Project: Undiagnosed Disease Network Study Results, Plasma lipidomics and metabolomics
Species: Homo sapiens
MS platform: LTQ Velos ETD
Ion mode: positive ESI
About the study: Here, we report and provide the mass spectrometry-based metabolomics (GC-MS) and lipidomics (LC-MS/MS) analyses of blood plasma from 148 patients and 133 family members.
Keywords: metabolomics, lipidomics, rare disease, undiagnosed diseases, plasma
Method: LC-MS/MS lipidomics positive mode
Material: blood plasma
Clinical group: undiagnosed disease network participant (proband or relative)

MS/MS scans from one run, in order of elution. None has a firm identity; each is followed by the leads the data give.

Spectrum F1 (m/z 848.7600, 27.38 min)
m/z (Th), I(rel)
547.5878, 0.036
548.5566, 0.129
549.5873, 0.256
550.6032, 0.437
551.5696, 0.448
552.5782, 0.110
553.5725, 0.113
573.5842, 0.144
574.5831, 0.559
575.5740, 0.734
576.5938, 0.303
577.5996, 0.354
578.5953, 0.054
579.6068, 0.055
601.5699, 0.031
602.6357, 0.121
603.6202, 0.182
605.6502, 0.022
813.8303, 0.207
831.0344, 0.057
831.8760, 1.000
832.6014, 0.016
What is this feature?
Ion formula probably C53H100NO6+. What was isolated is the M+2 isotope of that ion.

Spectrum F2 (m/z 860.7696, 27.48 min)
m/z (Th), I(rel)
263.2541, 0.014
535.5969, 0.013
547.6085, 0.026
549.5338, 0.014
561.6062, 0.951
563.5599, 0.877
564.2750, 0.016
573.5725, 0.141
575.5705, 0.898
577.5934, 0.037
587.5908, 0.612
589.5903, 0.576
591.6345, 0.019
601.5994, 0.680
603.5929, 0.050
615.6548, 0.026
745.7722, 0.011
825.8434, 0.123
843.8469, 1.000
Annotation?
Ion formula probably C54H102NO6+.

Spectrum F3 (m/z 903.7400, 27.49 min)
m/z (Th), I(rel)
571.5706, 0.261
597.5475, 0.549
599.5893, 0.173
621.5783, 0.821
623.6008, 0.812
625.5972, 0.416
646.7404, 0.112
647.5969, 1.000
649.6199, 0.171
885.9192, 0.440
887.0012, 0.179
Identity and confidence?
Ion formula probably C57H100NaO6+. This scan alone may not settle the call.

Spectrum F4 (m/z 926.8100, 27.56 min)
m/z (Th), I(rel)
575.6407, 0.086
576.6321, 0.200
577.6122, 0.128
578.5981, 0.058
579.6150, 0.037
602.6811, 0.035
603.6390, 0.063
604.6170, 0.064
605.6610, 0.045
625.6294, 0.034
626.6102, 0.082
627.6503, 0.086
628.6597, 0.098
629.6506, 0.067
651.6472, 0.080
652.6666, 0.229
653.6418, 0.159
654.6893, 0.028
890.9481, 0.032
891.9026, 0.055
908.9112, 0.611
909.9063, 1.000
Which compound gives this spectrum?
Ion formula probably C59H106NO6+. What was isolated is the M+2 isotope of that ion.

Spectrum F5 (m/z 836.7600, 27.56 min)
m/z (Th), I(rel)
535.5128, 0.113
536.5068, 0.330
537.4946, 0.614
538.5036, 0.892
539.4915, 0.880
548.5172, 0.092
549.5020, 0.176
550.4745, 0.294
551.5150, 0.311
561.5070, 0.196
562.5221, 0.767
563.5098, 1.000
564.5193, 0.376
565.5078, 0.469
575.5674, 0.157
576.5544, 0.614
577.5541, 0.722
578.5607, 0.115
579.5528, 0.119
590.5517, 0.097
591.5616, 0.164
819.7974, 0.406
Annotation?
Composition C52H100NO6+; not identified further. What was isolated is the M+2 isotope of that ion.

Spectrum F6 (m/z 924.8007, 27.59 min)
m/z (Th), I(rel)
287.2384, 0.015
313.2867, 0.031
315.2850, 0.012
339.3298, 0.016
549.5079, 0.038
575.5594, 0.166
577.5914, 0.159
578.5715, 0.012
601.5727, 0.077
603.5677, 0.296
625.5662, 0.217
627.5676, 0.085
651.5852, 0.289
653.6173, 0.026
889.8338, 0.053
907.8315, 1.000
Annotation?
Composition C59H106NO6+; not identified further. This scan alone may not settle the call.

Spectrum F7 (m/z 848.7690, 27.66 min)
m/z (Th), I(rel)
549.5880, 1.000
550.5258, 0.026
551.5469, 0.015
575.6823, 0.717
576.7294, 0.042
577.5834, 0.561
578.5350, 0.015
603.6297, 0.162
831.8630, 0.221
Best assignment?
Ion formula probably C53H102NO6+.

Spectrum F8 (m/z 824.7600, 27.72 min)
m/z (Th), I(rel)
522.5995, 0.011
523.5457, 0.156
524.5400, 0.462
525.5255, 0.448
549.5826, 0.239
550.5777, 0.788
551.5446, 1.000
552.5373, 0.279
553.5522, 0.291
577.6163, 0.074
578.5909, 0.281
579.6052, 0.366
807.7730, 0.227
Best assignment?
Ion formula probably C51H100NO6+. What was isolated is the M+2 isotope of that ion.

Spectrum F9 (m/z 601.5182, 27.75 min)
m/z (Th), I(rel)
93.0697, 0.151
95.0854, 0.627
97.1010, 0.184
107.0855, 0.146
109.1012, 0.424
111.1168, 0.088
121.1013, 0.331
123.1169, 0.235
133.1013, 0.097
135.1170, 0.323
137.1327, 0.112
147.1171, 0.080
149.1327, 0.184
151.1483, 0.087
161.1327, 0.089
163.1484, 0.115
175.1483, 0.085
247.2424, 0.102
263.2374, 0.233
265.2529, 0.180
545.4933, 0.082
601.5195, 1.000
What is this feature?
Ion formula probably C39H69O4+. Confidence 0.85.
Peaks:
  m/z 93.0697 C7H9+
  m/z 95.0854 C7H11+
  m/z 97.1010 C7H13+
  m/z 107.0855 C8H11+
  m/z 109.1012 C8H13+
  m/z 111.1168 C8H15+
  m/z 121.1013 C9H13+
  m/z 123.1169 C9H15+
  m/z 133.1013 C10H13+
  m/z 135.1170 C10H15+
  m/z 137.1327 C10H17+
  m/z 147.1171 C11H15+
  m/z 149.1327 C11H17+
  m/z 151.1483 C11H19+
  m/z 161.1327 C12H17+
  m/z 163.1484 C12H19+
  m/z 175.1483 C13H19+
  m/z 247.2424 C18H31+
  m/z 263.2374 C18H31O+
  m/z 265.2529 C18H33O+
  m/z 545.4933 C36H65O3+ loss of C3H4O
  m/z 601.5195 precursor

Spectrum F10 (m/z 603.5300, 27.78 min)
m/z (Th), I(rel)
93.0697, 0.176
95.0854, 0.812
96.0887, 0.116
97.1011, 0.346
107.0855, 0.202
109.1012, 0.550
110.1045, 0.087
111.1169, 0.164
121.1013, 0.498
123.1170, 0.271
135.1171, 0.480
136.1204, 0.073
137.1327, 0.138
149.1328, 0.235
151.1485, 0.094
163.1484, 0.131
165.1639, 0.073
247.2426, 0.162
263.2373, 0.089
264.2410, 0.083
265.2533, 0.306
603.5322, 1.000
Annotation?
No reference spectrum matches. Ranked ion formulas (unconfirmed): C34H71N2O6+, score 0.69. Assuming C34H71N2O6+: assigned ions: 265.2533 C18H33O+, 263.2373 C18H31O+, 247.2426 C18H31+, 165.1639 C12H21+, 163.1484 C12H19+, 151.1485 C11H19+, 149.1328 C11H17+, 137.1327 C10H17+, 135.1171 C10H15+, 123.1170 C9H15+, 121.1013 C9H13+, 111.1169 C8H15+, 109.1012 C8H13+, 107.0855 C8H11+, 97.1011 C7H13+, 95.0854 C7H11+, 93.0697 C7H9+.

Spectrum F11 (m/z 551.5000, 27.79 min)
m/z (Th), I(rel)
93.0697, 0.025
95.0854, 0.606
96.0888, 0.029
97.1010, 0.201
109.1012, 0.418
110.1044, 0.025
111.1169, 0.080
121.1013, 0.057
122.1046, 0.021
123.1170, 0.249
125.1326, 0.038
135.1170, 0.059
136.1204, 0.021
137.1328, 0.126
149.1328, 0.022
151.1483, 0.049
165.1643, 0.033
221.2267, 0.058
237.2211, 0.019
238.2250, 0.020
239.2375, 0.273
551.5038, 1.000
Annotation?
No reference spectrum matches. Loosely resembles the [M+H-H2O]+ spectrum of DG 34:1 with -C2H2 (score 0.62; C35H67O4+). No confident formula. By mass alone: 165.1643 C12H21+, 151.1483 C11H19+, 137.1328 C10H17+, 135.1170 C10H15+, 125.1326 C9H17+, 123.1170 C9H15+, 121.1013 C9H13+, 111.1169 C8H15+, 109.1012 C8H13+, 97.1010 C7H13+, 95.0854 C7H11+.

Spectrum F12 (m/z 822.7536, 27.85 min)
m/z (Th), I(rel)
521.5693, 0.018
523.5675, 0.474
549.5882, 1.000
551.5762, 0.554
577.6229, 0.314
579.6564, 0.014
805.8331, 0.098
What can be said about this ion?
Composition C51H100NO6+; not identified further. This scan alone may not settle the call.

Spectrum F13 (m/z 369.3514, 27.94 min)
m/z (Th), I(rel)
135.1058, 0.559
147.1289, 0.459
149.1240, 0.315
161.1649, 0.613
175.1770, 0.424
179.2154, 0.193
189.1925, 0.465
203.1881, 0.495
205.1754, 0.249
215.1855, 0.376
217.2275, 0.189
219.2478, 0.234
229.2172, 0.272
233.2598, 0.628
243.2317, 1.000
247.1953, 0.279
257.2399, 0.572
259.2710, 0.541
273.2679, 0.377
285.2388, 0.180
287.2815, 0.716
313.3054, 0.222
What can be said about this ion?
Ion formula probably C27H45+. This scan alone may not settle the call. Much of the strong signal is not assigned to this ion.

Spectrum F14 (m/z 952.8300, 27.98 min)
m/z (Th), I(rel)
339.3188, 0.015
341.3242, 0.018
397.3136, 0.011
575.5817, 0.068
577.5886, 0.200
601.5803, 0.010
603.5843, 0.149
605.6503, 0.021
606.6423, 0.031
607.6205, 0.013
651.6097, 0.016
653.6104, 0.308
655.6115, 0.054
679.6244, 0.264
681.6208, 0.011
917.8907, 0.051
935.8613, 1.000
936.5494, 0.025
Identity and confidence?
Ion formula probably C61H110NO6+. Much of the strong signal is not assigned to this ion.

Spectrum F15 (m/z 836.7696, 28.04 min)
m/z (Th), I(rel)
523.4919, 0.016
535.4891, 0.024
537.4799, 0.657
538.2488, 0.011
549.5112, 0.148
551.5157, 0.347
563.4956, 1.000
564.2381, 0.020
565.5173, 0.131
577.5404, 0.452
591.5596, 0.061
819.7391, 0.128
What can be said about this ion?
Composition C52H102NO6+; not identified further.

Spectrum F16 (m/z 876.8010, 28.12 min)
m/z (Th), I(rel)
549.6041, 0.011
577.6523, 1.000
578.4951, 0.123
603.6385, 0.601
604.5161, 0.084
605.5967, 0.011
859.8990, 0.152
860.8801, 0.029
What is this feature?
Composition C55H106NO6+; not identified further. Likely class: Glycerolipids. This scan alone may not settle the call. Confidence 0.98.

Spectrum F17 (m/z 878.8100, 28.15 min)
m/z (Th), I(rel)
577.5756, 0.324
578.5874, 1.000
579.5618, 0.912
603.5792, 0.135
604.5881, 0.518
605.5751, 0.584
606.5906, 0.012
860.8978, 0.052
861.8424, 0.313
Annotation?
Ion formula probably C55H106NO6+. What was isolated is the M+2 isotope of that ion.

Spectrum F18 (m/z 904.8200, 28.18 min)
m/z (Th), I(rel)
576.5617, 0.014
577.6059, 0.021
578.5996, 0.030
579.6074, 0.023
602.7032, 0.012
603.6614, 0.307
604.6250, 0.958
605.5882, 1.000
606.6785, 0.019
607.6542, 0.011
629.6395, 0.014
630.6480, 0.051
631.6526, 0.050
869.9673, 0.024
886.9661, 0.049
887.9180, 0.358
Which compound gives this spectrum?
Ion formula probably C57H108NO6+. What was isolated is the M+2 isotope of that ion.

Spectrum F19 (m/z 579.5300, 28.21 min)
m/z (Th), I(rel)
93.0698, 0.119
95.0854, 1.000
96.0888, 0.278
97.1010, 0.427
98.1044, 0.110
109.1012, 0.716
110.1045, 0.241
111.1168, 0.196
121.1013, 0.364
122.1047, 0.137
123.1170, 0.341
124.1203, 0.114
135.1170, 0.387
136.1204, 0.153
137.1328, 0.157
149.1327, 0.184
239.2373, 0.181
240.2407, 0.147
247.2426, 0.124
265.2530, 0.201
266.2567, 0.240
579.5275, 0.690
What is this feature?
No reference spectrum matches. No confident formula. By mass alone: 149.1327 C11H17+, 137.1328 C10H17+, 135.1170 C10H15+, 123.1170 C9H15+, 121.1013 C9H13+, 111.1168 C8H15+, 109.1012 C8H13+, 97.1010 C7H13+, 95.0854 C7H11+, 93.0698 C7H9+.

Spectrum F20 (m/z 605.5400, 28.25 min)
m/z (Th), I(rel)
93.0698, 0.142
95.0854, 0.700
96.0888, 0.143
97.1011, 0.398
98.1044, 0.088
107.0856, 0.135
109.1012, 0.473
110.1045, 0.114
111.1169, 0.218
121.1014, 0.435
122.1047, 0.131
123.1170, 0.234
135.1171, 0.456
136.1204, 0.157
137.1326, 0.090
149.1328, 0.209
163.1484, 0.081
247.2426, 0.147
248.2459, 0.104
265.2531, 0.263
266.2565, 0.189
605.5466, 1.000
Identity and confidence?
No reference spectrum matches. Ranked ion formulas (unconfirmed): C41H69N2O+, score 0.15. By mass alone: 163.1484 C12H19+, 149.1328 C11H17+, 137.1326 C10H17+, 135.1171 C10H15+, 123.1170 C9H15+, 121.1014 C9H13+, 111.1169 C8H15+, 109.1012 C8H13+, 107.0856 C8H11+, 97.1011 C7H13+, 95.0854 C7H11+, 93.0698 C7H9+.

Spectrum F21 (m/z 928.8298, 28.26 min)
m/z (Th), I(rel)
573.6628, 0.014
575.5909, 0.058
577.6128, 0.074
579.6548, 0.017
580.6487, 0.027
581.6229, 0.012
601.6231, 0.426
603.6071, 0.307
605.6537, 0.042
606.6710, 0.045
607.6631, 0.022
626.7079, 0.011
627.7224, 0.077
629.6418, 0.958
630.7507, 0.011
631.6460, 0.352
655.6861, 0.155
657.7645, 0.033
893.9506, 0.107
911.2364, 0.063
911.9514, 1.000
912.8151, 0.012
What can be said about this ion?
Composition C59H110NO6+; not identified further. This scan alone may not settle the call.

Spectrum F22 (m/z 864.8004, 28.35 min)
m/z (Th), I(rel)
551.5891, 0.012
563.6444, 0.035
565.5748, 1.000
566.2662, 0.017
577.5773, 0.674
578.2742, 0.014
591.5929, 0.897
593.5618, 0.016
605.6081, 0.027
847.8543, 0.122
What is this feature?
Composition C54H106NO6+; not identified further. Likely class: Glycerolipids. This scan alone may not settle the call. Confidence 0.98.
